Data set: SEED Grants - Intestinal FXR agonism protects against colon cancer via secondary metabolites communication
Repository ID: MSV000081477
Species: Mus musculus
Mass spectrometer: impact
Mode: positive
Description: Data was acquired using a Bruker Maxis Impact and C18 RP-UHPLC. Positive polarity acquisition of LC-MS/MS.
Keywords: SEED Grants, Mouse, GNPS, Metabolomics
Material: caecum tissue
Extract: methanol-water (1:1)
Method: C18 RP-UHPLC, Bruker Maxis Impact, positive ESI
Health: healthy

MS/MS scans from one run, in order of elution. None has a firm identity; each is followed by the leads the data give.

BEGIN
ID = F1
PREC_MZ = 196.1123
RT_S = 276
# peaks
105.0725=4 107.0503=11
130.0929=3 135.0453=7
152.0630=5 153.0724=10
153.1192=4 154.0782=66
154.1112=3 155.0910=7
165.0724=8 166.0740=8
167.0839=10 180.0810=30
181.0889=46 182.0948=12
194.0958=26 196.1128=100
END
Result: Tentative composition C14H14N+. The call may need more than this one scan.
Peaks: 154.0782 = C12H10+•; 180.0810 = C13H10N+; 181.0889 = C13H11N+•; 196.1128 = C14H14N+ precursor

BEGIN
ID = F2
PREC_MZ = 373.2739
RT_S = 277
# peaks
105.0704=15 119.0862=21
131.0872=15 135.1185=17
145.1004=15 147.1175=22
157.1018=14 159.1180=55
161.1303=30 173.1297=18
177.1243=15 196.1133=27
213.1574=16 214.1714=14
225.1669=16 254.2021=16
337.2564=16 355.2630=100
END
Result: Composition C24H37O3+; not identified further.

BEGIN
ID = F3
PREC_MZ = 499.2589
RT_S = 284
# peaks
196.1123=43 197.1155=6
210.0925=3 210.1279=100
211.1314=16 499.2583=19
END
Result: Ion C31H35N2O4+, likely [M+H]+ of C31H34N2O4; structure open.
Peaks: 196.1123 = C14H14N+; 210.1279 = C15H16N+; 499.2583 = C31H35N2O4+ precursor
Structure candidates for C31H34N2O4 [M+H]+, most likely first: CN(C)c1ccc(-c2ccc(CN(C(=O)C3CCCCC3)c3cccc(C=CC(=O)OO)c3)cc2)cc1 (in silico): 11%; COC(=O)C=Cc1cccc(N(Cc2ccc(-c3ccc(N(C)C)cc3)cc2)C(=O)C2CCOCC2)c1: 7%; none of these: 82%

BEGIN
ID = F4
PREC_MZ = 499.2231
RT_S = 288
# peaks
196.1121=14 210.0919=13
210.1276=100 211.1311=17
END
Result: Formula candidates: C25H36N2NaO5S+ (score 0.10, explains 100%).

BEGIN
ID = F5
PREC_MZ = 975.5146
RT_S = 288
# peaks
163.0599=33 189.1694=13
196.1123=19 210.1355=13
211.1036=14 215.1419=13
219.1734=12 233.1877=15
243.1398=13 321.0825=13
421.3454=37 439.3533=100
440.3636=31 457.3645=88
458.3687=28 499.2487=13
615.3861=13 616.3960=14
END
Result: Ion C48H79O20+, likely [M+H]+ of C48H78O20; structure open.

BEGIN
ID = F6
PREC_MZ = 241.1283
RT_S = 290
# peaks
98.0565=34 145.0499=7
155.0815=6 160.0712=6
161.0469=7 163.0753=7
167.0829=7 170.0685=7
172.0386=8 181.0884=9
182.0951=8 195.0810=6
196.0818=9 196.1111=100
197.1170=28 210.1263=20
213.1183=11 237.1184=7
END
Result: Fragments with one fitting formula: 155.0815 C7H11N2O2+.

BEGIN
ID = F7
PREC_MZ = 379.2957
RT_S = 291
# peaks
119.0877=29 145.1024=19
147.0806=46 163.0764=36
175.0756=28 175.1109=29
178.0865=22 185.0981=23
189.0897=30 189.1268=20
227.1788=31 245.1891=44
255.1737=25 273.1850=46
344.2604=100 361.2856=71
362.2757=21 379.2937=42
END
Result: Tentative composition C22H39N2O3+.

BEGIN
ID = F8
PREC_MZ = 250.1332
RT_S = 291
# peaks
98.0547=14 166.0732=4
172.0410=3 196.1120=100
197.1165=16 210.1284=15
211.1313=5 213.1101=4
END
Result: Formula candidates: C16H16N3+ (score 0.16, explains 32%).

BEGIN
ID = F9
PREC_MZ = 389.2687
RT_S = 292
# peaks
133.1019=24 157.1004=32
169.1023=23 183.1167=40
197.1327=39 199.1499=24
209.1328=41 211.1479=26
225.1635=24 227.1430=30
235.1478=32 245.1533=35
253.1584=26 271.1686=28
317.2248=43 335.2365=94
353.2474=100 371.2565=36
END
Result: [M+H-H2O]+ of C24H38O5, probably 7-Ketodeoxycholic acid, CC(CCC(=O)O)C1CCC2C3C(=O)CC4CC(O)CCC4(C)C3CC(O)C12C. Class: Steroids and steroid derivatives.
Peaks: 133.1019 = C10H13+; 157.1004 = C12H13+; 183.1167 = C14H15+; 197.1327 = C15H17+; 209.1328 = C16H17+; 211.1479 = C16H19+; 225.1635 = C17H21+; 227.1430 = C16H19O+; 245.1533 = C16H21O2+; 271.1686 = C18H23O2+; 335.2365 = C24H31O+; 353.2474 = C24H33O2+
Structure candidates, most likely first: 7-Ketodeoxycholic acid, CC(CCC(=O)O)C1CCC2C3C(=O)CC4CC(O)CCC4(C)C3CC(O)C12C as [M+H-H2O]+: 73%; 9(11),(5beta)-Cholenic acid-3alpha-ol-12-one, CC(CCC(=O)O)C1CCC2C3CCC4CC(O)CCC4(C)C3=CC(=O)C12C as [M+H]+: 4%; none of these: 23%

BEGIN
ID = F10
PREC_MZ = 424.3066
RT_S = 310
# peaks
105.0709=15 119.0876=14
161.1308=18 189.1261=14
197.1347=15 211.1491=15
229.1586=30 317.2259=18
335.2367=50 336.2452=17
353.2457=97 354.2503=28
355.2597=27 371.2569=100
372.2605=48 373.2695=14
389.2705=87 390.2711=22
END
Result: Ion C24H42NO5+, likely [M+NH4]+ of C24H38O5; structure open.

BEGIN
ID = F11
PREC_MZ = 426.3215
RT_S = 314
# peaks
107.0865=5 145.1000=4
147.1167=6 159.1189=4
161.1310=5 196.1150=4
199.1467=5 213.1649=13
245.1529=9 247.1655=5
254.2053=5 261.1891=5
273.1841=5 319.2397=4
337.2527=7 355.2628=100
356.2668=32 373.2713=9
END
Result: [M+NH4]+ of C24H40O5; a weak lead is cholic acid, CC(CCC(=O)O)C1CCC2C3C(O)CC4CC(O)CCC4(C)C3CC(O)C12C or something close to it. Class: Steroids and steroid derivatives. This scan alone may not settle the call.
Peaks: 107.0865 = C8H11+; 147.1167 = C11H15+; 213.1649 = C16H21+; 337.2527 = C24H33O+; 355.2628 = C24H35O2+
Structure candidates for C24H40O5 [M+NH4]+, most likely first: Muricholic acid, CC(CCC(=O)O)C1CCC2C3C(O)C(O)C4CC(O)CCC4(C)C3CCC12C: 9%; cholic acid, CC(CCC(=O)O)C1CCC2C3C(O)CC4CC(O)CCC4(C)C3CC(O)C12C: 9%; CC(C(=O)O)C(C)C1CCC2C3C(O)CC4CC(O)CCC4(C)C3CC(O)C12C: 3%; none of these: 79%

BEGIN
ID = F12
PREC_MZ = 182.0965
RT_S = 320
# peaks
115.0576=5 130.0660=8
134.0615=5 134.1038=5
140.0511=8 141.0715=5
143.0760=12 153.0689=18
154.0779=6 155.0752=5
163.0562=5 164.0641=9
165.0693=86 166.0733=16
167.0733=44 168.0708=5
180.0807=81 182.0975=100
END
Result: Tentative composition C13H12N+. Possibly formed in the source.

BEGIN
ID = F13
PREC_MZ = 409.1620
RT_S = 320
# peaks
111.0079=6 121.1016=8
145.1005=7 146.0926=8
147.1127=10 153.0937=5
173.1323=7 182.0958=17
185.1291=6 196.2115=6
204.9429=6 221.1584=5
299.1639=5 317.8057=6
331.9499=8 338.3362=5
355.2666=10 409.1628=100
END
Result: Tentative composition C22H26NaO6+. This scan alone may not settle the call.

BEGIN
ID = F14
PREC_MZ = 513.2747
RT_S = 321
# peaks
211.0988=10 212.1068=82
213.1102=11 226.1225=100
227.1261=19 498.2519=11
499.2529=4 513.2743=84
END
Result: Tentative composition C32H37N2O4+. This scan alone may not settle the call.
Peaks: 211.0988 = C14H13NO+•; 212.1068 = C14H14NO+; 226.1225 = C15H16NO+; 498.2519 = C31H34N2O4+•; 513.2743 = C32H37N2O4+ precursor

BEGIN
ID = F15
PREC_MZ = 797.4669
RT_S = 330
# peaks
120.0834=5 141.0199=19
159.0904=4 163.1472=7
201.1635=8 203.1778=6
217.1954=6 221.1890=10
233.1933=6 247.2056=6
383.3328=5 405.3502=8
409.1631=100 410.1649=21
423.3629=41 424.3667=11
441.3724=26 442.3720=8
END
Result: Ion C42H69O14+, likely [M+H]+ of C42H68O14; structure open.

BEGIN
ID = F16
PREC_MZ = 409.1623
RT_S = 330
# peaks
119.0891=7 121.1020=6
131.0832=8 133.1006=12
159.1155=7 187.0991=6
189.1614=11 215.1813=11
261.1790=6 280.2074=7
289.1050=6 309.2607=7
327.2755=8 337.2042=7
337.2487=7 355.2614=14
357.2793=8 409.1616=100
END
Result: Tentative composition C22H26NaO6+. This scan alone may not settle the call.

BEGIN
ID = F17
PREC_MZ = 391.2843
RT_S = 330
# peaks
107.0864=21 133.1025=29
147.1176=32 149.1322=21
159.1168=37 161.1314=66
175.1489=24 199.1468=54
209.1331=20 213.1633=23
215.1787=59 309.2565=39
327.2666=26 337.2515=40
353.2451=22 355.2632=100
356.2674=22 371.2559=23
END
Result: Composition C24H39O4+; not identified further. Possibly formed in the source.

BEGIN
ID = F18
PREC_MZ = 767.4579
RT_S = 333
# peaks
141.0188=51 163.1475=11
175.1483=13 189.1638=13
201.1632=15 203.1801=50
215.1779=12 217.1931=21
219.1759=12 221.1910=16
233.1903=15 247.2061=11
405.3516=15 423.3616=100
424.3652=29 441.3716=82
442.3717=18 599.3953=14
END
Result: Likely Soyasaponin IV, CC1(C)CC(O)C2(C)CCC3(C)C(=CCC4C5(C)CCC(OC6OC(C(=O)O)C(O)C(O)C6OC6OCC(O)C(O)C6O)C(C)(CO)C5CCC43C)C2C1 or a close isomer (C41H66O13, [M+H]+).
Peaks: 141.0188 = C6H5O4+; 163.1475 = C12H19+; 175.1483 = C13H19+; 189.1638 = C14H21+; 201.1632 = C15H21+; 203.1801 = C15H23+; 221.1910 = C15H25O+; 233.1903 = C16H25O+; 247.2061 = C17H27O+; 405.3516 = C30H45+; 423.3616 = C30H47O+; 441.3716 = C30H49O2+; 599.3953 = C36H55O7+
Structure candidates for C41H66O13 [M+H]+, most likely first: Soyasaponin IV, CC1(C)CC(O)C2(C)CCC3(C)C(=CCC4C5(C)CCC(OC6OC(C(=O)O)C(O)C(O)C6OC6OCC(O)C(O)C6O)C(C)(CO)C5CCC43C)C2C1: 31%; CC1(C)CC(O)C2(C)CCC3(C)C(=CCC4C5(C)CCC(OC6OC(C(=O)O)C(O)C(O)C6OC6OC(CO)C(O)C6O)C(C)(CO)C5CCC43C)C2C1: 5%; none of these: 64%

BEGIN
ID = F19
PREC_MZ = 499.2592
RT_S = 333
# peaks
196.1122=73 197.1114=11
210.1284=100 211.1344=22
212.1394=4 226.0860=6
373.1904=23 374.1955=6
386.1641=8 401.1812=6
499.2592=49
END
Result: Ion C31H35N2O4+, likely [M+H]+ of C31H34N2O4; structure open.
Peaks: 196.1122 = C14H14N+; 210.1284 = C15H16N+; 226.0860 = C14H12NO2+; 373.1904 = C24H25N2O2+; 499.2592 = C31H35N2O4+ precursor
Structure candidates for C31H34N2O4 [M+H]+, most likely first: CN(C)c1ccc(-c2ccc(CN(C(=O)C3CCCCC3)c3cccc(C=CC(=O)OO)c3)cc2)cc1 (in silico): 11%; COC(=O)C=Cc1cccc(N(Cc2ccc(-c3ccc(N(C)C)cc3)cc2)C(=O)C2CCOCC2)c1: 7%; none of these: 82%

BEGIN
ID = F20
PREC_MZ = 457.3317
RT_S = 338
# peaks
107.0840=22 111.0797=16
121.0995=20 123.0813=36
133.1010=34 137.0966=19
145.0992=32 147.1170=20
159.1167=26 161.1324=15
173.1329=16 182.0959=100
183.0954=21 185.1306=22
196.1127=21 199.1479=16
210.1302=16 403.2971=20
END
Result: Composition C29H45O4+; not identified further.

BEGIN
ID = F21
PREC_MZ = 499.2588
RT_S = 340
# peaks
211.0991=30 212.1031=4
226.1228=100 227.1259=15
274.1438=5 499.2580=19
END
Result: Tentative composition C31H35N2O4+.
Peaks: 211.0991 = C14H13NO+•; 226.1228 = C15H16NO+; 274.1438 = C16H20NO3+; 499.2580 = C31H35N2O4+ precursor

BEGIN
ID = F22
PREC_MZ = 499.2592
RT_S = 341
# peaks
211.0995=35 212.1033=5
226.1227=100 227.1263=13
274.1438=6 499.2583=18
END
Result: Tentative composition C31H35N2O4+.
Peaks: 211.0995 = C14H13NO+•; 226.1227 = C15H16NO+; 274.1438 = C16H20NO3+; 499.2583 = C31H35N2O4+ precursor

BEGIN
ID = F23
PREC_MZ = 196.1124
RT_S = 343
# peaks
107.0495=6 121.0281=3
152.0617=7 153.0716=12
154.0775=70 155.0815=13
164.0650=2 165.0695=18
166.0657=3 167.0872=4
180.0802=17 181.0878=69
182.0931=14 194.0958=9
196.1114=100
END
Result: Ion C14H14N+, likely [M+H]+ of C14H13N; structure open. This scan alone may not settle the call.
Peaks: 152.0617 = C12H8+•; 154.0775 = C12H10+•; 165.0695 = C13H9+; 166.0657 = C12H8N+; 180.0802 = C13H10N+; 181.0878 = C13H11N+•; 196.1114 = C14H14N+ precursor

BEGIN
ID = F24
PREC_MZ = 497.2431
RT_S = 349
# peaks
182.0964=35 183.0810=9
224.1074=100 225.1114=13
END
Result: Formula candidates: C31H33N2O4+ (score 0.44, explains 91%).

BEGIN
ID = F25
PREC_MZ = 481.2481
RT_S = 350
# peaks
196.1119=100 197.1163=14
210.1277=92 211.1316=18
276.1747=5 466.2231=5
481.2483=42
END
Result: Tentative composition C31H33N2O3+.
Peaks: 196.1119 = C14H14N+; 210.1277 = C15H16N+; 276.1747 = C20H22N+; 481.2483 = C31H33N2O3+ precursor
